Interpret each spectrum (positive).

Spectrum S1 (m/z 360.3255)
W, up to 5%:
107.0729	123.0995
S, over 30%:
122.0964 [C8H12N+]	360.3262 [C24H42NO+ precursor]
-> C24H42NO+; most likely C24H41NO as [M+H]+. No structure assigned. RT 2006 s.
Possible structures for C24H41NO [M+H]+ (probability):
N-(2,6-dimethylphenyl)hexadecanamide, CCCCCCCCCCCCCCCC(=O)Nc1c(C)cccc1C (35%)
N-(4-ethylphenyl)hexadecanamide, CCCCCCCCCCCCCCCC(=O)Nc1ccc(CC)cc1 (7%)
C16 0 N-Acyl 2-phenylethylamine, CCCCCCCCCCCCCCCC(=O)NCCc1ccccc1 (5%)
N-(2,4-dimethylphenyl)hexadecanamide, CCCCCCCCCCCCCCCC(=O)Nc1ccc(C)cc1C (4%)
none of these (49%)

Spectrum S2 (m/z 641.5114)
W, up to 5%:
185.1464	265.2547	357.3718 [C23H49O2+]
M, 5 to 30%:
283.2116	301.2655	623.6617
S, over 30%:
341.3400 [C22H45O2+]	624.6168
-> C41H69O5+; most likely C41H70O6 as [M+H-H2O]+. No structure assigned. This scan alone may not settle the call. RT 2018 s.

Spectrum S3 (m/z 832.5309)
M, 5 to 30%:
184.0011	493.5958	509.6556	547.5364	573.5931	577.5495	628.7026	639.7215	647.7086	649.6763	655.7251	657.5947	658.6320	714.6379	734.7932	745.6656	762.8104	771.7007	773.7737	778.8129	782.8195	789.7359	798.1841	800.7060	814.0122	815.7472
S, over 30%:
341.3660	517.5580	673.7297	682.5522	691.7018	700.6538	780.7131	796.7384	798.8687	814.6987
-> Best ion formula, uncertain: C43H79NO12P+. This scan alone may not settle the call. Some main peaks are unassigned, so the spectrum may be mixed. RT 2022 s.

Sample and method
Sample origin: Papio anubis
MS platform: LTQ Orbitrap Velos (Thermo Scientific)
Material: fetal cardiac tissue
Study: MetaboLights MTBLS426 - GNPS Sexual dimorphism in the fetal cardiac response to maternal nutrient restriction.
